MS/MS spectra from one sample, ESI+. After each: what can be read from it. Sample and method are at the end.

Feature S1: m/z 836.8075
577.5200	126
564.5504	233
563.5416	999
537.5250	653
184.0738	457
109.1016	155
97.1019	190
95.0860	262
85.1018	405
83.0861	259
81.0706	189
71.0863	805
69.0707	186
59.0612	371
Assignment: Low-mass fragments fit 97.1019 C7H13+, 95.0860 C7H11+, 85.1018 C6H13+, 83.0861 C6H11+, 81.0706 C6H9+, 71.0863 C5H11+, 69.0707 C5H9+, 59.0612 C2H7N2+. Formula: undetermined. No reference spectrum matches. Retention 820 s.

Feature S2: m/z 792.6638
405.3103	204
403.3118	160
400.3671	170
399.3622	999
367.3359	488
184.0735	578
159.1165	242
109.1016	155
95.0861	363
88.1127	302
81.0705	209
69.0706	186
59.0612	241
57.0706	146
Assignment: Low-mass fragments fit 109.1016 C8H13+, 95.0861 C7H11+, 88.1127 C5H14N+, 81.0705 C6H9+, 69.0706 C5H9+, 59.0612 C2H7N2+, 57.0706 C4H9+. Formula: undetermined. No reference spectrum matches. Retention 761 s.

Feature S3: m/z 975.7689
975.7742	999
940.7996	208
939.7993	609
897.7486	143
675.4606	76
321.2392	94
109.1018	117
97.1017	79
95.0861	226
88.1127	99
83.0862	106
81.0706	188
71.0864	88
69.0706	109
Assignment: The ion is C61H108KO6+. Class: Glycerolipids. This ion alone may not settle the call. Retention 785 s.

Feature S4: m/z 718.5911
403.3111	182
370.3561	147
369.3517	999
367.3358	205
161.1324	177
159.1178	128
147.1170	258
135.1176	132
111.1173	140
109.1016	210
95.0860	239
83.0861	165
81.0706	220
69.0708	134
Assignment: Low-mass fragments fit 147.1170 C11H15+, 135.1176 C10H15+, 111.1173 C8H15+, 109.1016 C8H13+, 95.0860 C7H11+, 83.0861 C6H11+, 81.0706 C6H9+, 69.0708 C5H9+. Formula: undetermined. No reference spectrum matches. Retention 808 s.

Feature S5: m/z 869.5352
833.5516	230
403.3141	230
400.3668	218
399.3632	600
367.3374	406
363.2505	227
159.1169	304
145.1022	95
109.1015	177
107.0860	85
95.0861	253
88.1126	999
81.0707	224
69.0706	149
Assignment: Fragments: 399.3632 C28H47O+, 88.1126 C5H14N+. Best ion formula, uncertain: C45H77N2O14+. Retention 887 s.

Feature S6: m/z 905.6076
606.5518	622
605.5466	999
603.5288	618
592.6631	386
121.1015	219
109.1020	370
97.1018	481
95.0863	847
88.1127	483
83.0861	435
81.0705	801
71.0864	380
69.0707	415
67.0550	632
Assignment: Low-mass fragments fit 97.1018 C7H13+, 95.0863 C7H11+, 88.1127 C5H14N+, 83.0861 C6H11+, 81.0705 C6H9+, 71.0864 C5H11+, 69.0707 C5H9+, 67.0550 C5H7+. Formula: undetermined. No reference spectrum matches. Retention 851 s.

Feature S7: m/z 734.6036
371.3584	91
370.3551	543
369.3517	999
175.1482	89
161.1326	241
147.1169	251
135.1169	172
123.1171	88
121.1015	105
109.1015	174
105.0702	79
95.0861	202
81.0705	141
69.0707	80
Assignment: Low-mass fragments fit 123.1171 C9H15+, 121.1015 C9H13+, 109.1015 C8H13+, 105.0702 C8H9+, 95.0861 C7H11+, 81.0705 C6H9+, 69.0707 C5H9+. Formula: undetermined. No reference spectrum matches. Retention 758 s.

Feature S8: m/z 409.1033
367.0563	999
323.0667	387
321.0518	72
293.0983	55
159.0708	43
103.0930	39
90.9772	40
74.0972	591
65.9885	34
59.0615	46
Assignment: Neutral losses: C3H6 to 367.0563. Low-mass fragments fit 74.0972 C4H12N+. Formula candidates: C19H19F2N2O4S+ (score 0.31, explains 95%). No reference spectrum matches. Retention 1046 s.

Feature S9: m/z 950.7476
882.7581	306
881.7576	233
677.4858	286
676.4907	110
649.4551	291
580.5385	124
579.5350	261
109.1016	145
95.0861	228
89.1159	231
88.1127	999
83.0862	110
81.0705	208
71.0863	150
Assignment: Low-mass fragments fit 109.1016 C8H13+, 95.0861 C7H11+, 88.1127 C5H14N+, 83.0862 C6H11+, 81.0705 C6H9+, 71.0863 C5H11+. Formula: undetermined. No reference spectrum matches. Retention 796 s.

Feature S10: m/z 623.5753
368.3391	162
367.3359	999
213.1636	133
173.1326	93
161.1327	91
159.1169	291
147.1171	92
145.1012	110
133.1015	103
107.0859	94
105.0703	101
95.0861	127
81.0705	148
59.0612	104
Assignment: Best ion formula, uncertain: C43H75O2+. Class: Steroids and steroid derivatives. Retention 754 s.
Ranked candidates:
  CCCCCCCCCCCCCCCC(=O)OC1CCC2(C)C(=CC=C3C2CCC2(C)C3CCC2C(C)CCCC(C)C)C1 as [M+H]+: 17%
  CCCCCCCCCCCCCCCC(=O)OC1CCC2(C)C3CCC4(C)C(C(C)CCCC(C)C)CCC4C3CC3OC32C1 as [M+H-H2O]+: 4%
  not listed: 79%

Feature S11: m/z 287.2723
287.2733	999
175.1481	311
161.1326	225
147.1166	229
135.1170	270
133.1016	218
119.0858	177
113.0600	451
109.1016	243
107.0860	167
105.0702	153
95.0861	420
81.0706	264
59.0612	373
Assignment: The ion is C21H35+. A better scan would help confirm this. Retention 813 s.

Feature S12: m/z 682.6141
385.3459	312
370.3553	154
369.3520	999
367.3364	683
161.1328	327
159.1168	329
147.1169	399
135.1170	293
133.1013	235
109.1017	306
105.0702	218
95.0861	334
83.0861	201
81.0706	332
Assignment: Assigned ions: 369.3520 C27H45+, 367.3364 C27H43+. Probably CE 18:2;O, C45H76O3, as [M+NH4]+. Retention 841 s.

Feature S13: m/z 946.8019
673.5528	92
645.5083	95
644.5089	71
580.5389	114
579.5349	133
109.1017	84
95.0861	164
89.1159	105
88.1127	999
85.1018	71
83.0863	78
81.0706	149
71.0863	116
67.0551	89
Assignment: Low-mass fragments fit 109.1017 C8H13+, 95.0861 C7H11+, 88.1127 C5H14N+, 85.1018 C6H13+, 83.0863 C6H11+, 81.0706 C6H9+, 71.0863 C5H11+, 67.0551 C5H7+. Formula: undetermined. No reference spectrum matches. Retention 781 s.

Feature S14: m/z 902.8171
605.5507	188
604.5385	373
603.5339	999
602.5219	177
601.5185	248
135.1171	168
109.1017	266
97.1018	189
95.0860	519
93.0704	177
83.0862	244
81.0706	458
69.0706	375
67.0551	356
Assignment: Best ion formula, uncertain: C55H109NNaO6+. This ion alone may not settle the call. Retention 823 s.

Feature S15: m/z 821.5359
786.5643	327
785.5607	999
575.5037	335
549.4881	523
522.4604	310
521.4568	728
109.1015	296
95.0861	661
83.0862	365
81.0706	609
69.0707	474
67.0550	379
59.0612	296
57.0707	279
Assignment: Neutral losses: HCl to 785.5607. Low-mass fragments fit 109.1015 C8H13+, 95.0861 C7H11+, 83.0862 C6H11+, 81.0706 C6H9+, 69.0707 C5H9+, 67.0550 C5H7+, 59.0612 C2H7N2+, 57.0707 C4H9+. Formula: undetermined. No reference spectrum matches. Retention 760 s.

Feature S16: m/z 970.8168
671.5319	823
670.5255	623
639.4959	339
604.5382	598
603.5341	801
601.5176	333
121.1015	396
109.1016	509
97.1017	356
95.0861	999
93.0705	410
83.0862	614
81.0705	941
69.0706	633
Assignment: Low-mass fragments fit 121.1015 C9H13+, 109.1016 C8H13+, 97.1017 C7H13+, 95.0861 C7H11+, 93.0705 C7H9+, 83.0862 C6H11+, 81.0705 C6H9+, 69.0706 C5H9+. Formula: undetermined. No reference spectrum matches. Retention 765 s.

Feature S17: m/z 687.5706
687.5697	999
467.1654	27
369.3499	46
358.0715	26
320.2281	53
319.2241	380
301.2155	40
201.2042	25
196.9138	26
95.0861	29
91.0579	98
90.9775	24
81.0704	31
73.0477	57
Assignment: Peaks explained: 319.2241 C18H32NaO3+, 95.0861 C7H11+, 81.0704 C6H9+. Probably CE 18:2;O, C45H76O3, as [M+Na]+. Retention 824 s.

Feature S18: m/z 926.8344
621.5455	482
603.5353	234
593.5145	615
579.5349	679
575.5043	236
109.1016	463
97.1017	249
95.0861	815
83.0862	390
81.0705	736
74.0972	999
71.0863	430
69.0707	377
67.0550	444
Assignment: Low-mass fragments fit 109.1016 C8H13+, 95.0861 C7H11+, 83.0862 C6H11+, 81.0705 C6H9+, 74.0972 C4H12N+, 71.0863 C5H11+, 69.0707 C5H9+, 67.0550 C5H7+. Formula: undetermined. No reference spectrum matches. Retention 745 s.

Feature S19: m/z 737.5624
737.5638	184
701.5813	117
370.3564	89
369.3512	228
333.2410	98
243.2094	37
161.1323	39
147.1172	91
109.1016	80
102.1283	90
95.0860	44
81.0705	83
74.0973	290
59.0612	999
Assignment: Low-mass fragments fit 147.1172 C11H15+, 109.1016 C8H13+, 102.1283 C6H16N+, 81.0705 C6H9+, 74.0973 C4H12N+, 59.0612 C2H7N2+. Formula: undetermined. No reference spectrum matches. Retention 898 s.

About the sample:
Source: Homo sapiens
Preparation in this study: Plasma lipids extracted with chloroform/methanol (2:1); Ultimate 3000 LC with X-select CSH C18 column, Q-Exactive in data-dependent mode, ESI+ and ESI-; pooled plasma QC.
Material: plasma
Extract: chloroform/methanol (2:1)
Study: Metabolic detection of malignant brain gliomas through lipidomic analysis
